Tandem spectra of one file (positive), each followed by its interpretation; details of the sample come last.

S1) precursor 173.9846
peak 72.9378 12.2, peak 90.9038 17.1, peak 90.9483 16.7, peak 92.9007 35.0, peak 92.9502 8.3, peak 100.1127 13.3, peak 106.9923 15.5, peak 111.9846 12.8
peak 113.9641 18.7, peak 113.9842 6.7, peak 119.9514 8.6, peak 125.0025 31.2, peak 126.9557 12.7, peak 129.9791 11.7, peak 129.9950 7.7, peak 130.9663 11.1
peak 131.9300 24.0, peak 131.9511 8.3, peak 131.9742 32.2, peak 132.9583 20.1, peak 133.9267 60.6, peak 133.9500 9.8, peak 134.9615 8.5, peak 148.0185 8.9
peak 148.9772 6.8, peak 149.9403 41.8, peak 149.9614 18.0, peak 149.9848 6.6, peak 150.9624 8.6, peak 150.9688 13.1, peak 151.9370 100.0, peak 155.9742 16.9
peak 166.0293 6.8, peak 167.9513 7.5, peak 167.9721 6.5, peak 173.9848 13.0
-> Reads as inorganic or metal-containing ion. Estimated probability 0.80. RT 8.6 min.

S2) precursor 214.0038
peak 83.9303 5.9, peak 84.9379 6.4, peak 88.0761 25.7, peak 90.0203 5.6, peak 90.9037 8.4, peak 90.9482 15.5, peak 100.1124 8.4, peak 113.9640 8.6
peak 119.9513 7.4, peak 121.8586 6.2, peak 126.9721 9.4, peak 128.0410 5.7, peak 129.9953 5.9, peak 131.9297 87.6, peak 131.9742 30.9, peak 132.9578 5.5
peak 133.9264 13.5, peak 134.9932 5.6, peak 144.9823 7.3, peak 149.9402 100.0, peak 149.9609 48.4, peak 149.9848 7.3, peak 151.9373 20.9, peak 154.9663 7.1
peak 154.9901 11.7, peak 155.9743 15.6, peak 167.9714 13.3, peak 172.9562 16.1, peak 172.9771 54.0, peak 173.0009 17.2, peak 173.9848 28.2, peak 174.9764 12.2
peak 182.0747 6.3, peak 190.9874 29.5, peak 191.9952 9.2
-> Reads as inorganic or metal-containing ion. Estimated probability 0.80. RT 8.6 min.

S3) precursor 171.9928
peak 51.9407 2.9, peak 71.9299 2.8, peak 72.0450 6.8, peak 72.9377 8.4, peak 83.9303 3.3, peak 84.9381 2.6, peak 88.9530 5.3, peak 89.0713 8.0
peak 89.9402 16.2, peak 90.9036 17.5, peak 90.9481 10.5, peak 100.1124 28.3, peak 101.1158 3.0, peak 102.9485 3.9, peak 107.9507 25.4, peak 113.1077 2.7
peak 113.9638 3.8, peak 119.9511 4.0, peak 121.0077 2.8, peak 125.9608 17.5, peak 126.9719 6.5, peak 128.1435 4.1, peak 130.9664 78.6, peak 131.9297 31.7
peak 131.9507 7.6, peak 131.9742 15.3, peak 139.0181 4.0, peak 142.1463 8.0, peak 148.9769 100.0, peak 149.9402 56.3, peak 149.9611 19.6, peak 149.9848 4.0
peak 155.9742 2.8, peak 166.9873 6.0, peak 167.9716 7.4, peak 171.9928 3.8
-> Reads as inorganic or metal-containing ion. Estimated probability 0.80. RT 8.6 min.

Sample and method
Organism or sample type: Homo sapiens
MS platform: Q Exactive
Study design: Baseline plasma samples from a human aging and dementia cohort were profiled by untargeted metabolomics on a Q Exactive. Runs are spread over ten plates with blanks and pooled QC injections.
This injection: material: blood plasma
Title: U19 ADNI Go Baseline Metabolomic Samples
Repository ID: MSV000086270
